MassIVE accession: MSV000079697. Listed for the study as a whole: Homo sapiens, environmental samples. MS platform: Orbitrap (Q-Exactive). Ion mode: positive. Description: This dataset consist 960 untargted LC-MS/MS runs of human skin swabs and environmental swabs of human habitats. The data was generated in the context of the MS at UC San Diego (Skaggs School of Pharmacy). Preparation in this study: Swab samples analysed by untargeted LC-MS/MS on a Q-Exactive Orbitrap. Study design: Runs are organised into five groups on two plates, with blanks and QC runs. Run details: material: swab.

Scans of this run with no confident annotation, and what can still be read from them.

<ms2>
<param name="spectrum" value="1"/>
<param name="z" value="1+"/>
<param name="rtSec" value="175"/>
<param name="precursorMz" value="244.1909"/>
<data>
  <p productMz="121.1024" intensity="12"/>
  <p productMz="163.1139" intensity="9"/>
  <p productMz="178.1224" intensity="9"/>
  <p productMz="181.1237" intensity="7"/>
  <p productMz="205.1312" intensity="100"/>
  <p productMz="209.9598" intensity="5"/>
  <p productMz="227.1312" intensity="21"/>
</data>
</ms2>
Ion formula probably C13H26NO3+. This scan alone may not settle the call. Much of the strong signal is not assigned to this ion.

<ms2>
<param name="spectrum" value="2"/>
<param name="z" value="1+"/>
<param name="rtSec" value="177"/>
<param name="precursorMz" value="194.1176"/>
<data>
  <p productMz="89.0602" intensity="12"/>
  <p productMz="107.0507" intensity="3"/>
  <p productMz="109.9589" intensity="5"/>
  <p productMz="113.9640" intensity="18"/>
  <p productMz="131.9743" intensity="12"/>
  <p productMz="135.0441" intensity="45" ann="C8H7O2+ (loss of C3H9N)"/>
  <p productMz="136.0494" intensity="3"/>
  <p productMz="149.9618" intensity="4"/>
  <p productMz="170.9731" intensity="5"/>
  <p productMz="194.1175" intensity="100" ann="precursor"/>
</data>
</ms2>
Ion formula C11H16NO2+; adduct and structure open. This scan alone may not settle the call.

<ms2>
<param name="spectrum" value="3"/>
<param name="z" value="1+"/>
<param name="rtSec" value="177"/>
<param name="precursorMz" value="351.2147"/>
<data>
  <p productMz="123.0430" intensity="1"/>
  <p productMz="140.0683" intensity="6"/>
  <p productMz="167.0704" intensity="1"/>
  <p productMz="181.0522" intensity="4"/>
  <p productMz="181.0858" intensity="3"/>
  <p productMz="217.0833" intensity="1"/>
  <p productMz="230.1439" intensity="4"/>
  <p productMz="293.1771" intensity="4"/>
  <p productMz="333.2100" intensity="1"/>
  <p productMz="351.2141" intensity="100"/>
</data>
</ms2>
Ion formula C18H32NaO5+; adduct and structure open. This scan alone may not settle the call.
